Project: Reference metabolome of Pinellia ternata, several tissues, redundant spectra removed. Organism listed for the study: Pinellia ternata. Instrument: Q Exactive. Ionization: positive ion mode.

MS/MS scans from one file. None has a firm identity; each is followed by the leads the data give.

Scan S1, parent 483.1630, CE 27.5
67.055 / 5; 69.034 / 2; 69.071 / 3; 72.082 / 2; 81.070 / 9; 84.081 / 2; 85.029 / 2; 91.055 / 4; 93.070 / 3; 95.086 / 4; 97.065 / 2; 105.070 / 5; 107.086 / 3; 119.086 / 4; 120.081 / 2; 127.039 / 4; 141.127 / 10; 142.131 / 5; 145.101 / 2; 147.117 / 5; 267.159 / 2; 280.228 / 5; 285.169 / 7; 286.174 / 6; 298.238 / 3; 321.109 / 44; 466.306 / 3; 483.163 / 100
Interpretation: C24H28NaO9+; most likely C24H28O9 as [M+Na]+. No structure assigned. (p = 0.75).
Assigned peaks: 483.163 C24H28NaO9+ precursor; 321.109 C18H18NaO4+ loss of C6H10O5; 267.159 C15H23O4+; 147.117 C11H15+; 145.101 C11H13+; 141.127 C9H17O+; 127.039 C6H7O3+; 119.086 C9H11+; 107.086 C8H11+; 105.070 C8H9+; 97.065 C6H9O+; 95.086 C7H11+; 93.070 C7H9+; 91.055 C7H7+; 85.029 C4H5O2+; 81.070 C6H9+; 69.071 C5H9+; 69.034 C4H5O+; 67.055 C5H7+

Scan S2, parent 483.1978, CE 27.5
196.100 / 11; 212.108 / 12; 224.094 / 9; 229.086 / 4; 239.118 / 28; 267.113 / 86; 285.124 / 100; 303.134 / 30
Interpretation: C22H31N2O10+; most likely C22H30N2O10 as [M+H]+. No structure assigned. (p = 0.72).
Assigned peaks: 303.134 C16H19N2O4+ loss of C6H12O6; 285.124 C16H17N2O3+ loss of C6H14O7; 239.118 C15H15N2O+; 229.086 C14H13O3+; 212.108 C14H14NO+; 196.100 C13H12N2+•

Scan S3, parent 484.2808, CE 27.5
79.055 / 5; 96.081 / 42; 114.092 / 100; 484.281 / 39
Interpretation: Tentative composition C27H38N3O5+. (p = 0.51).
Assigned peaks: 484.281 C27H38N3O5+ precursor; 114.092 C6H12NO+; 96.081 C6H10N+; 79.055 C6H7+

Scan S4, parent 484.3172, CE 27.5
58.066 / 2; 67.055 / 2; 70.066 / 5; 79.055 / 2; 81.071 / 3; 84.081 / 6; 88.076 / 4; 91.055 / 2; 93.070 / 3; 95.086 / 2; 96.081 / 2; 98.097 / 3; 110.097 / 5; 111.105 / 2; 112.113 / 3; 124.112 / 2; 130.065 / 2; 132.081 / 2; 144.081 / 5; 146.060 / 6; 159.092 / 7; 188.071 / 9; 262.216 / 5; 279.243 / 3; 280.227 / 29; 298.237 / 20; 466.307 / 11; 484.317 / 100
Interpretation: C28H42N3O4+; most likely C28H41N3O4 as [M+H]+. No structure assigned. Class: Carboxylic acids and derivatives. (p = 0.71).
Assigned peaks: 484.317 C28H42N3O4+ precursor; 466.307 C28H40N3O3+ loss of H2O; 298.237 C17H32NO3+ loss of C11H10N2O; 280.227 C17H30NO2+; 279.243 C17H31N2O+; 262.216 C17H28NO+; 188.071 C11H10NO2+; 159.092 C10H11N2+; 146.060 C9H8NO+; 144.081 C10H10N+; 132.081 C9H10N+; 130.065 C9H8N+; 124.112 C8H14N+; 112.113 C7H14N+; 110.097 C7H12N+; 98.097 C6H12N+; 96.081 C6H10N+; 95.086 C7H11+; 93.070 C7H9+; 91.055 C7H7+; 88.076 C4H10NO+; 84.081 C5H10N+; 81.071 C6H9+; 79.055 C6H7+; 70.066 C4H8N+; 67.055 C5H7+; 58.066 C3H8N+

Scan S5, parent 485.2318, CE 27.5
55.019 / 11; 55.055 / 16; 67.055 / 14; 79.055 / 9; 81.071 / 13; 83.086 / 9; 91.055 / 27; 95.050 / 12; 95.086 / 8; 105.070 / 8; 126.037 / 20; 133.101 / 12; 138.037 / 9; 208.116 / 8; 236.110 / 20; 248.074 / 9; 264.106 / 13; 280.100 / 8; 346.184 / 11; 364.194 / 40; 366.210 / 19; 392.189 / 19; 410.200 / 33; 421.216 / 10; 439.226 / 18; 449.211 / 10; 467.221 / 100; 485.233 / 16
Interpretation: Tentative composition C23H37N2O7S+. (p = 0.81).
Assigned peaks: 485.233 C23H37N2O7S+ precursor; 467.221 C23H35N2O6S+ loss of H2O; 449.211 C23H33N2O5S+ loss of 2 H2O; 439.226 C22H35N2O5S+ loss of CH2O2; 421.216 C22H33N2O4S+ loss of CH2O2 + H2O; 410.200 C21H32NO5S+ loss of C2H5NO2; 392.189 C21H30NO4S+ loss of C2H7NO3; 366.210 C20H32NO3S+ loss of C3H5NO4; 364.194 C20H30NO3S+ loss of C3H7NO4; 346.184 C20H28NO2S+ loss of C3H9NO5; 280.100 C14H18NO3S+; 264.106 C14H18NO2S+; 248.074 C13H14NO2S+; 236.110 C13H18NOS+; 208.116 C12H18NS+; 138.037 C7H8NS+; 133.101 C10H13+; 126.037 C6H8NS+; 105.070 C8H9+; 95.086 C7H11+; 95.050 C6H7O+; 91.055 C7H7+; 83.086 C6H11+; 81.071 C6H9+; 79.055 C6H7+; 67.055 C5H7+; 55.055 C4H7+; 55.019 C3H3O+

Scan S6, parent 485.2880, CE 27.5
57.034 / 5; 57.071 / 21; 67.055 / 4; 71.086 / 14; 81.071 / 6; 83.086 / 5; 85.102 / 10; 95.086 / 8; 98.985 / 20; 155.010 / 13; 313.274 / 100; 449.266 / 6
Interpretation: Tentatively the lipid LPG 16:0 (C22H45O9P, [M+H]+). (p = 0.67).
Assigned peaks: 449.266 C22H42O7P+ loss of 2 H2O; 313.274 C19H37O3+ loss of C3H9O6P; 155.010 C3H8O5P+; 98.985 H4O4P+; 95.086 C7H11+; 85.102 C6H13+; 83.086 C6H11+; 81.071 C6H9+; 71.086 C5H11+; 67.055 C5H7+; 57.071 C4H9+; 57.034 C3H5O+

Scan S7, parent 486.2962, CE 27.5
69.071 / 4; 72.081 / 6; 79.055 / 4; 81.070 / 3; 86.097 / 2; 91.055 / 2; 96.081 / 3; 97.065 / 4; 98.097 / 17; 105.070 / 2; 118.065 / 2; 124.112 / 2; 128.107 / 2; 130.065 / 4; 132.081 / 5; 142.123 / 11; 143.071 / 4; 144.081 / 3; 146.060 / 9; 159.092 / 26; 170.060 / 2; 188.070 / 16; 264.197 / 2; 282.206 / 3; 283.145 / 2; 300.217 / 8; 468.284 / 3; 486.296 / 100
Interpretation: C27H40N3O5+; most likely C27H39N3O5 as [M+H]+. No structure assigned. Class: Carboxylic acids and derivatives. (p = 0.74).
Assigned peaks: 486.296 C27H40N3O5+ precursor; 300.217 C16H30NO4+ loss of C11H10N2O; 283.145 C17H19N2O2+; 282.206 C16H28NO3+; 264.197 C16H26NO2+; 188.070 C11H10NO2+; 170.060 C11H8NO+; 159.092 C10H11N2+; 146.060 C9H8NO+; 144.081 C10H10N+; 143.071 C7H11O3+; 142.123 C8H16NO+; 132.081 C9H10N+; 130.065 C9H8N+; 128.107 C7H14NO+; 124.112 C8H14N+; 118.065 C8H8N+; 105.070 C8H9+; 98.097 C6H12N+; 97.065 C6H9O+; 96.081 C6H10N+; 91.055 C7H7+; 86.097 C5H12N+; 81.070 C6H9+; 79.055 C6H7+; 72.081 C4H10N+; 69.071 C5H9+

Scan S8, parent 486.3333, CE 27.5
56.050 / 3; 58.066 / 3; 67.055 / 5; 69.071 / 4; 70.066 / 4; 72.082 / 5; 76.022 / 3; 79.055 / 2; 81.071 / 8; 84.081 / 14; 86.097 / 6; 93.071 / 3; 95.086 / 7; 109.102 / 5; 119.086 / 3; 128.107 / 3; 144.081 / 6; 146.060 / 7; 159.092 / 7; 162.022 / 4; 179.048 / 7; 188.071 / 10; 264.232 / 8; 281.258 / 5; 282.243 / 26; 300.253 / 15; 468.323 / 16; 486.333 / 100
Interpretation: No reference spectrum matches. Candidate ion formulas, none certain: C28H44N3O4+ (score 0.53, explains 77%). Top candidate: [M+H]+ of C28H43N3O4. Under C28H44N3O4+: fragments: 468.323 C28H42N3O3+, 300.253 C17H34NO3+, 282.243 C17H32NO2+, 281.258 C17H33N2O+, 264.232 C17H30NO+, 188.071 C11H10NO2+, 179.048 C13H7O+, 159.092 C10H11N2+, 146.060 C9H8NO+, 144.081 C10H10N+, 128.107 C7H14NO+, 119.086 C9H11+, 109.102 C8H13+, 95.086 C7H11+, 93.071 C7H9+, 86.097 C5H12N+, 84.081 C5H10N+, 81.071 C6H9+, 79.055 C6H7+, 72.082 C4H10N+, 70.066 C4H8N+, 69.071 C5H9+, 67.055 C5H7+, 58.066 C3H8N+, 56.050 C3H6N+. Precursor loses H2O to 468.323.
